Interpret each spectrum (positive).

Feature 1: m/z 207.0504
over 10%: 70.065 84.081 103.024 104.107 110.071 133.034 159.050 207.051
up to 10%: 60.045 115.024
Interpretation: By mass alone: 110.071 C5H8N3+, 60.045 C2H6NO+. Elutes at 19 s.

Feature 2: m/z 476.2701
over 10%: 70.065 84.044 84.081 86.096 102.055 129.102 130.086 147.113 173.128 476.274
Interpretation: By mass alone: 173.128 C8H17N2O2+, 147.113 C6H15N2O2+, 130.086 C6H12NO2+, 129.102 C6H13N2O+, 102.055 C4H8NO2+, 86.096 C5H12N+, 84.081 C5H10N+, 84.044 C4H6NO+, 70.065 C4H8N+. Candidate ion formulas, none certain: C20H38N5O8+ (score 0.24, explains 100%). Elutes at 29 s.

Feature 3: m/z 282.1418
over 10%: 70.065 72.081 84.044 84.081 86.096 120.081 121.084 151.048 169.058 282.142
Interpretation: Tentative composition C11H21N3NaO4+. Elutes at 44 s.
Assigned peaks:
- 282.142 precursor
- 169.058 C5H10N2NaO3+
- 151.048 C5H8N2NaO2+
- 120.081 C8H10N+
- 86.096 C5H12N+
- 84.081 C5H10N+
- 84.044 C4H6NO+
- 72.081 C4H10N+
- 70.065 C4H8N+

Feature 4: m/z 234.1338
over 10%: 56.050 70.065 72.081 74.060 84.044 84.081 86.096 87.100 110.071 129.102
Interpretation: Tentative composition C10H20NO5+. Elutes at 85 s.
Assigned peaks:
- 86.096 C5H12N+
- 84.081 C5H10N+
- 84.044 C4H6NO+
- 74.060 C3H8NO+
- 72.081 C4H10N+
- 70.065 C4H8N+
- 56.050 C3H6N+

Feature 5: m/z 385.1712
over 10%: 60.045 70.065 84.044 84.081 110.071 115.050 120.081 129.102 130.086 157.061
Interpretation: Tentative composition C16H25N4O7+. This ion alone may not settle the call. Elutes at 86 s.
Assigned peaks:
- 157.061 C6H9N2O3+
- 130.086 C6H12NO2+
- 129.102 C6H13N2O+
- 120.081 C8H10N+
- 115.050 C4H7N2O2+
- 110.071 C5H8N3+
- 84.081 C5H10N+
- 84.044 C4H6NO+
- 70.065 C4H8N+
- 60.045 C2H6NO+

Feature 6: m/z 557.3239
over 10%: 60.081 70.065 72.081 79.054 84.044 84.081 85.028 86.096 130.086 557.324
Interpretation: By mass alone: 130.086 C6H12NO2+, 86.096 C5H12N+, 85.028 C4H5O2+, 84.081 C5H10N+, 84.044 C4H6NO+, 79.054 C6H7+, 72.081 C4H10N+, 70.065 C4H8N+, 60.081 C3H10N+. Candidate ion formulas, none certain: C28H49N2O7S+ (score 0.19, explains 100%). Elutes at 169 s.

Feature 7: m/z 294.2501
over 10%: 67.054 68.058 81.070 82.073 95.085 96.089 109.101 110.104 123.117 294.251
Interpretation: Tentatively the lipid FA 18:3 methyl ester (C19H32O2, [M+H]+). What was isolated is the M+1 isotope of that ion. Elutes at 205 s.

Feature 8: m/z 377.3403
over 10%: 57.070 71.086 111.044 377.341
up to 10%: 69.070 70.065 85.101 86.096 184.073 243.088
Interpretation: [M+H]+ of C25H44O2; a weak lead is 5-Nonadecylresorcinol, CCCCCCCCCCCCCCCCCCCc1cc(O)cc(O)c1 or something close to it. Class: Phenols. Elutes at 216 s.
Candidates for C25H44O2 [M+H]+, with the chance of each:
- 57% 5-Nonadecylresorcinol, CCCCCCCCCCCCCCCCCCCc1cc(O)cc(O)c1
- 43% other
Assigned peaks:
- 377.341 precursor
- 111.044 C6H7O2+
- 85.101 C6H13+
- 71.086 C5H11+
- 69.070 C5H9+
- 57.070 C4H9+

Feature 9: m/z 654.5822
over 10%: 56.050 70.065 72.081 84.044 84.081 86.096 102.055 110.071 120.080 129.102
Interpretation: Candidate ion formulas, none certain: C43H76NO3+ (score 0.54, explains 76%). Under C43H76NO3+: main product ions: 120.080 C8H10N+, 102.055 C4H8NO2+, 86.096 C5H12N+, 84.081 C5H10N+, 84.044 C4H6NO+, 72.081 C4H10N+, 70.065 C4H8N+, 56.050 C3H6N+. Elutes at 362 s.

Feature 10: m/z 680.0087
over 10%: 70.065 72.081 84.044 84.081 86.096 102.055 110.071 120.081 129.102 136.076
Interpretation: By mass alone: 136.076 C8H10NO+, 129.102 C6H13N2O+, 120.081 C8H10N+, 110.071 C5H8N3+, 102.055 C4H8NO2+, 86.096 C5H12N+, 84.081 C5H10N+, 84.044 C4H6NO+, 72.081 C4H10N+, 70.065 C4H8N+. Elutes at 365 s.

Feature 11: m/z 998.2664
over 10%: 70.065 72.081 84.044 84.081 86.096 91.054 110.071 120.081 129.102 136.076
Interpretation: By mass alone: 136.076 C8H10NO+, 129.102 C6H13N2O+, 120.081 C8H10N+, 110.071 C5H8N3+, 91.054 C7H7+, 86.096 C5H12N+, 84.081 C5H10N+, 84.044 C4H6NO+, 72.081 C4H10N+, 70.065 C4H8N+. Elutes at 366 s.

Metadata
Organism or sample type: Mus musculus
Acquired on: Q Exactive
Preparation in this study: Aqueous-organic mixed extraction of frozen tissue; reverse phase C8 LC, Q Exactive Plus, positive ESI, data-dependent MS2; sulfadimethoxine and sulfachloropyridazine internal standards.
This injection: health: healthy; treatment: uninfected control; method: reverse phase C8, positive ESI, Q Exactive Plus, ddMS2; material: cecum tissue; time: 89 days post infection
Data set: Mice GIMap Large-Intestine Positive
Accession: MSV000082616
